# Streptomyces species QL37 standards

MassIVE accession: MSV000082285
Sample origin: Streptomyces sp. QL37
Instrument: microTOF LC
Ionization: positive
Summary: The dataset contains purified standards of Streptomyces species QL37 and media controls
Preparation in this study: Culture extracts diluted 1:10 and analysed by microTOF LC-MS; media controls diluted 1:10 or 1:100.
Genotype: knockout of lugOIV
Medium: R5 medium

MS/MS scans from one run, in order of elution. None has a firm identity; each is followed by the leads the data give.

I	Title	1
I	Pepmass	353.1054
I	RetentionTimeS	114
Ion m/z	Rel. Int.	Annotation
247.0765	139	C17H11O2+
248.0849	61
250.0663	68
251.0729	98	C16H11O3+
265.0886	704	C17H13O3+ loss of C3H4O3
266.0909	182
267.0710	99
269.0830	589	C16H13O4+ loss of C4H4O2
270.0887	104
274.0633	58
275.0713	74	C18H11O3+ loss of C2H6O3
276.0759	92
278.0605	71
279.0968	99
283.0972	64	C17H15O4+ loss of C3H2O2
289.0914	90
291.1029	107	C19H15O3+ loss of CH2O3
292.0768	223
293.0826	999	C18H13O4+ loss of C2H4O2
294.0874	245
296.0707	61
307.0996	417	C19H15O4+ loss of CH2O2
308.1045	85
311.0948	288	C18H15O5+ loss of C2H2O
312.0955	64
317.0839	122	C20H13O4+ loss of 2 H2O
335.0941	268	C20H15O5+ loss of H2O
336.1018	66
Tentatively COc1cccc2c1C(=O)c1c(O)cc3c(c1C2=O)C(=O)CC(C)(O)C3 or a related isomer (C20H16O6, [M+H]+).
Chance of each structure for C20H16O6 [M+H]+: COc1cccc2c1C(=O)c1c(O)cc3c(c1C2=O)C(=O)CC(C)(O)C3, p=10%; not listed, p=90%

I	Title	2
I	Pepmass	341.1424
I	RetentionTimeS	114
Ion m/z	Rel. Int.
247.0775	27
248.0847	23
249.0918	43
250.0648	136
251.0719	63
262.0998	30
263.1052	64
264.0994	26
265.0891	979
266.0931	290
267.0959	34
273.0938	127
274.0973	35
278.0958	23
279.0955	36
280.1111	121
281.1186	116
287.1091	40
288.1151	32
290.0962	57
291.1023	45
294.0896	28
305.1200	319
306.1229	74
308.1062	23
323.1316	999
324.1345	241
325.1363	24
Likely formula C20H20O5 ([M+H]+, ion C20H21O5+).

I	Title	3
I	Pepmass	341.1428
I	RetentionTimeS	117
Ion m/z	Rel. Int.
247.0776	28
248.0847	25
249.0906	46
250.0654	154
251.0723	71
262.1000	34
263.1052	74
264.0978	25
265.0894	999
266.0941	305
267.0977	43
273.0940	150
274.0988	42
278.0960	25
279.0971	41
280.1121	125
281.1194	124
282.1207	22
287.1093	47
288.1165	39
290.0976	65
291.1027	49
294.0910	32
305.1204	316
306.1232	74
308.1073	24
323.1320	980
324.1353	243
Likely formula C20H20O5 ([M+H]+, ion C20H21O5+).

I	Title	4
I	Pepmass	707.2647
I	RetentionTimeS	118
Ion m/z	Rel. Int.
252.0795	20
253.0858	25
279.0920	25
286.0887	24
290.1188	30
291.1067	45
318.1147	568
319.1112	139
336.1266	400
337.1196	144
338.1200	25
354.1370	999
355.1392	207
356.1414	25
Best ion formula, uncertain: C40H39N2O10+.

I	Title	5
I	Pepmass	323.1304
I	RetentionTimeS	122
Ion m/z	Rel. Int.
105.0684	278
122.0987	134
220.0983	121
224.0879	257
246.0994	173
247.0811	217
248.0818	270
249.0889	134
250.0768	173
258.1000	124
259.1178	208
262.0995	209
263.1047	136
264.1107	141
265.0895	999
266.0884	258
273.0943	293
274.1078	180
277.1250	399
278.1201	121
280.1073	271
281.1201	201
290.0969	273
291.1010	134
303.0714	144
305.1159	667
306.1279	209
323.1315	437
Likely formula C20H18O4 ([M+H]+, ion C20H19O4+).

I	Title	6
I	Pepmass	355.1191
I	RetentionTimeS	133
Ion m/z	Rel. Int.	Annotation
163.0395	212	C9H7O3+
247.0787	78
248.0839	132
249.0731	88	C13H13O5+
253.0862	202	C16H13O3+
261.0877	78
263.0945	89
264.0825	147
265.0665	114
267.0983	171	C17H15O3+ loss of C3H4O3
275.0836	82
276.0789	267
277.0841	319	C18H13O3+ loss of C2H6O3
278.0770	106
279.0707	132
280.0714	116
282.0558	198
289.0852	103	C19H13O3+ loss of CH6O3
291.1023	500	C19H15O3+ loss of CH2O2 + H2O
292.1014	136
293.0836	999	C18H13O4+ loss of C2H6O2
294.0867	282
295.0943	291	C18H15O4+ loss of C2H4O2
302.0602	91
317.0830	112
319.0973	319	C20H15O4+ loss of 2 H2O
335.0921	234
337.1086	185	C20H17O5+ loss of H2O
Likely formula C20H18O6 ([M+H]+, ion C20H19O6+).

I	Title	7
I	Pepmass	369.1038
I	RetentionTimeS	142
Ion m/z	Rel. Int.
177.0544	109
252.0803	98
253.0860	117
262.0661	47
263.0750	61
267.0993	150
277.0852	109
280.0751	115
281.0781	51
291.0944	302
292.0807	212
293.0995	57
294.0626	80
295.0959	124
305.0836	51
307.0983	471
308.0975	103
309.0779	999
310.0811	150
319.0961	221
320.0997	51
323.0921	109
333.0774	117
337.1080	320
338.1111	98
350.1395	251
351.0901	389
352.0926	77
Neutral losses: H2O to 351.0901, C2H4O2 to 309.0779. Tentative formulas, best first: C17H19ClFN2O4+ (91% of fragment height); C18H17N4O3S+ (87% of fragment height). Top candidate: [M+H]+ of C17H18ClFN2O4. Under C17H19ClFN2O4+: fragments: 351.0901 C17H17ClFN2O3+, 333.0774 C17H15ClFN2O2+, 309.0779 C15H15ClFN2O2+, 305.0836 C16H15ClFN2O+, 277.0852 C15H14FO4+, 267.0993 C17H15O3+, 263.0750 C14H13ClFN2+.

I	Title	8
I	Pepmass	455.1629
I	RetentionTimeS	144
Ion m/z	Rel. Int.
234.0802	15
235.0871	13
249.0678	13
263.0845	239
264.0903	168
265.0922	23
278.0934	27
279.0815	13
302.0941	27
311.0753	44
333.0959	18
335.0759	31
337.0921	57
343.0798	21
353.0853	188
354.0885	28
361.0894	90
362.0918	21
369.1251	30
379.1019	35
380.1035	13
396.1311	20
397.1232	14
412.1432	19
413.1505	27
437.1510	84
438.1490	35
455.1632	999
Reads as metal adduct ion.
